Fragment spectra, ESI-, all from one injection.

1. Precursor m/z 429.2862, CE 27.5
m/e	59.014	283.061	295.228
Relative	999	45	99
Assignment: Ion formula probably C23H41O7-. Estimated probability 0.53.
Peak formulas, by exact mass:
59.014 C2H3O2-
295.228 C18H31O3-

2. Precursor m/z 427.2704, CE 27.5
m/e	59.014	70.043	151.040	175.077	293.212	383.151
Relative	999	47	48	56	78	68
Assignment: Ion formula probably C23H39O7-. Estimated probability 0.67.
Peak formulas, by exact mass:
59.014 C2H3O2-
151.040 C8H7O3-
175.077 C11H11O2-
293.212 C18H29O3-

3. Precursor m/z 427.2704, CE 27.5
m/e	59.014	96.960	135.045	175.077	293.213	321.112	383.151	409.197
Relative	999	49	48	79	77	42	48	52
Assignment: Ion formula probably C23H39O7-. Estimated probability 0.67.
Peak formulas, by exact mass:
59.014 C2H3O2-
135.045 C8H7O2-
175.077 C11H11O2-
293.213 C18H29O3-

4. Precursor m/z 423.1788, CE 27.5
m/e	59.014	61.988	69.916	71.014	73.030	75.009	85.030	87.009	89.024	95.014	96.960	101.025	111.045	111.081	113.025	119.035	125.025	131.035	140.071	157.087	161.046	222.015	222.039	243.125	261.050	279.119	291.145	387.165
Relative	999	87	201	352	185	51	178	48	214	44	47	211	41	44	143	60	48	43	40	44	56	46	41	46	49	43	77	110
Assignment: By mass alone: 161.046 C6H9O5-, 119.035 C4H7O4-, 113.025 C5H5O3-, 101.025 C4H5O3-, 89.024 C3H5O3-, 85.030 C4H5O2-, 75.009 C2H3O3-, 73.030 C3H5O2-, 71.014 C3H3O2-, 59.014 C2H3O2-. Often a marker: 89.024 (lactate); isomers are possible.

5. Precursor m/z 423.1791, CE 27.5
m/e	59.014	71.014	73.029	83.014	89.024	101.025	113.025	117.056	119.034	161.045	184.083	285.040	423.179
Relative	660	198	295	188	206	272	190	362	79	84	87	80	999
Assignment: By mass alone: 117.056 C5H9O3-, 113.025 C5H5O3-, 101.025 C4H5O3-, 89.024 C3H5O3-, 83.014 C4H3O2-, 73.029 C3H5O2-, 71.014 C3H3O2-, 59.014 C2H3O2-. Often a marker: 113.025 (hexuronic acid or hexose fragment), 89.024 (lactate); isomers are possible.

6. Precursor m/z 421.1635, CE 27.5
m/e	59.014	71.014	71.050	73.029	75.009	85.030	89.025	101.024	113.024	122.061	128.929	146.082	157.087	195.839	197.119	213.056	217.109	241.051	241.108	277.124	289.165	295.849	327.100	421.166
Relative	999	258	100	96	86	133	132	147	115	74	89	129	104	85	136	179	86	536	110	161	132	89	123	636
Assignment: By mass alone: 157.087 C8H13O3-, 146.082 C6H12NO3-, 122.061 C7H8NO-, 113.024 C5H5O3-, 101.024 C4H5O3-, 89.025 C3H5O3-, 85.030 C4H5O2-, 75.009 C2H3O3-, 73.029 C3H5O2-, 71.050 C4H7O-, 71.014 C3H3O2-, 59.014 C2H3O2-.

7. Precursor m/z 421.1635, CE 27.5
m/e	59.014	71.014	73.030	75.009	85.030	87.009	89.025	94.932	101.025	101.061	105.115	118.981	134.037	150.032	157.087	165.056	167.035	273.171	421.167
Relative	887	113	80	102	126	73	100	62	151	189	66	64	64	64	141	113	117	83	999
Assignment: By mass alone: 157.087 C8H13O3-, 105.115 C3H13N4-, 101.061 C5H9O2-, 101.025 C4H5O3-, 89.025 C3H5O3-, 87.009 C3H3O3-, 85.030 C4H5O2-, 75.009 C2H3O3-, 73.030 C3H5O2-, 71.014 C3H3O2-, 59.014 C2H3O2-. Ranked ion formulas (unconfirmed): C21H21N6O4- (83% of fragment height).

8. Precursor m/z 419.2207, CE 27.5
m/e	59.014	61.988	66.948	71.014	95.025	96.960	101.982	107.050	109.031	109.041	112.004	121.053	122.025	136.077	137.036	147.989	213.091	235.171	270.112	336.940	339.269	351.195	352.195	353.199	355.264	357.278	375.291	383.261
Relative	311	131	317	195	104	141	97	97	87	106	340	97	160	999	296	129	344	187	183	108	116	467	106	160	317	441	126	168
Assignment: By mass alone: 136.077 C8H10NO-, 122.025 C6H4NO2-, 112.004 C4H2NO3-, 109.041 C5H5N2O-, 107.050 C7H7O-, 95.025 C4H3N2O-, 71.014 C3H3O2-, 59.014 C2H3O2-.

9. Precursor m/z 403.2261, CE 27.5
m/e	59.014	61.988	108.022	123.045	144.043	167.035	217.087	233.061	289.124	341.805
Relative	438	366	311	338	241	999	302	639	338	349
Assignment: By mass alone: 123.045 C7H7O2-, 59.014 C2H3O2-.

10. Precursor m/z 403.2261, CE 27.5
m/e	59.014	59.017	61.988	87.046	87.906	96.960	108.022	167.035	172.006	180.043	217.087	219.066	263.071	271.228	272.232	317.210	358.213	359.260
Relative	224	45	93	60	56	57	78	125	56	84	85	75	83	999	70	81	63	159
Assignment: By mass alone: 87.046 C4H7O2-, 59.014 C2H3O2-.

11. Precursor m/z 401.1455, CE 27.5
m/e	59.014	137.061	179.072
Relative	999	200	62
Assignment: [M+CH3COO]- of C16H22O8; a weak lead is coniferin, COc1cc(C=CCO)ccc1OC1OC(CO)C(O)C(O)C1O or something close to it. Estimated probability 0.62.
Peak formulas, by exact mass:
59.014 C2H3O2-
137.061 C8H9O2-
179.072 C10H11O3-
Chance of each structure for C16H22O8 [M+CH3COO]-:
coniferin, COc1cc(C=CCO)ccc1OC1OC(CO)C(O)C(O)C1O (62%)
COc1ccc(C=CCO)cc1OC1OC(CO)C(O)C(O)C1O (3%)
other (35%)

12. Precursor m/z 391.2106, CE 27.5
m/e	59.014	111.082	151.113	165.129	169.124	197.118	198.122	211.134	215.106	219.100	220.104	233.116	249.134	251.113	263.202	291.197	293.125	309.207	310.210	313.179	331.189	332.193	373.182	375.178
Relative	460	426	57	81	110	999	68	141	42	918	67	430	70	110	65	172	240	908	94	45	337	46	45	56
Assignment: Losses from the precursor: C2H4O2 to 331.189. By mass alone: 169.124 C10H17O2-, 165.129 C11H17O-, 151.113 C10H15O-, 111.082 C7H11O-, 59.014 C2H3O2-.

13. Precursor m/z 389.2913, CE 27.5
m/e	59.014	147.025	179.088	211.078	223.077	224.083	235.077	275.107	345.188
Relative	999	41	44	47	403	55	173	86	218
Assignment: Ion formula probably C21H41O6-. Estimated probability 0.79.
Peak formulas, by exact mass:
59.014 C2H3O2-

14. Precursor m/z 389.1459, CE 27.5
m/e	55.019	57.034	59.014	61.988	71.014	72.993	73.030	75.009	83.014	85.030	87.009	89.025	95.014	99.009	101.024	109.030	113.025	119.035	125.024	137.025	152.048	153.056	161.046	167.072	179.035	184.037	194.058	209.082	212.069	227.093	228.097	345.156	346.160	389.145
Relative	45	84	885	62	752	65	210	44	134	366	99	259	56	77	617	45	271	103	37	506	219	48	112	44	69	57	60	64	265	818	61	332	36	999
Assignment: [M-H]- of C17H26O10; a weak lead is COc1cc(CC(O)COC2OC(CO)C(O)C(O)C2O)cc(OC)c1O or something close to it. Estimated probability 0.51.
Peak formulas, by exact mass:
55.019 C3H3O-
57.034 C3H5O-
59.014 C2H3O2-
71.014 C3H3O2-
72.993 C2HO3-
73.030 C3H5O2-
75.009 C2H3O3-
83.014 C4H3O2-
85.030 C4H5O2-
87.009 C3H3O3-
89.025 C3H5O3-
95.014 C5H3O2-
99.009 C4H3O3-
101.024 C4H5O3-
109.030 C6H5O2-
113.025 C5H5O3-
119.035 C4H7O4-
125.024 C6H5O3-
137.025 C7H5O3-
152.048 C8H8O3-•
153.056 C8H9O3-
161.046 C6H9O5-
167.072 C9H11O3-
179.035 C9H7O4-
209.082 C11H13O4-
212.069 C10H12O5-•
227.093 C11H15O5-
345.156 C16H25O8- loss of CO2
389.145 C17H25O10- (precursor)
Chance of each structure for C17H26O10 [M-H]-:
COc1cc(CC(O)COC2OC(CO)C(O)C(O)C2O)cc(OC)c1O (22%)
Todatriol glucoside, COc1cc(CC(O)COC2OC(CO)C(O)C(O)C2O)cc(O)c1OC (7%)
other (71%)

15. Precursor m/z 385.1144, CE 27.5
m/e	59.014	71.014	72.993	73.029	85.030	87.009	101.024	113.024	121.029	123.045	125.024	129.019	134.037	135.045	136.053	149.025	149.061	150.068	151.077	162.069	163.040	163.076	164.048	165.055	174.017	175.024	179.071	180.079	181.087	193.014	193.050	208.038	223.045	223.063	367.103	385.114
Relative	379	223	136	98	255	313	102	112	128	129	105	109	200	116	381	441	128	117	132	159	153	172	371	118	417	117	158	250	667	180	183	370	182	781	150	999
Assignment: Ion formula probably C17H21O10-. Estimated probability 0.90.
Peak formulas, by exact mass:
59.014 C2H3O2-
71.014 C3H3O2-
72.993 C2HO3-
73.029 C3H5O2-
85.030 C4H5O2-
87.009 C3H3O3-
101.024 C4H5O3-
113.024 C5H5O3-
121.029 C7H5O2-
123.045 C7H7O2-
125.024 C6H5O3-
129.019 C5H5O4-
134.037 C8H6O2-•
135.045 C8H7O2-
136.053 C8H8O2-•
149.025 C8H5O3-
149.061 C9H9O2-
150.068 C9H10O2-•
151.077 C9H11O2-
162.069 C10H10O2-•
163.040 C9H7O3-
163.076 C10H11O2-
164.048 C9H8O3-•
174.017 C6H6O6-•
179.071 C10H11O3-
180.079 C10H12O3-•
181.087 C10H13O3-
193.014 C9H5O5-
193.050 C10H9O4-
208.038 C10H8O5-•
367.103 C17H19O9- loss of H2O
385.114 C17H21O10- (precursor)

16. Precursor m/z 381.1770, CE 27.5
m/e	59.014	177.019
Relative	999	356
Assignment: Ion C16H29O10-, likely [M+CH3COO]- of C14H26O8; structure open. Estimated probability 0.70.
Peak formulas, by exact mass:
59.014 C2H3O2-
177.019 C9H5O4-

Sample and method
Study organism: Amorpha fruticosa
Mass spectrometer: Q Exactive
Data set: Reference metabolome of Amorpha fruticosa, several tissues, redundant spectra removed
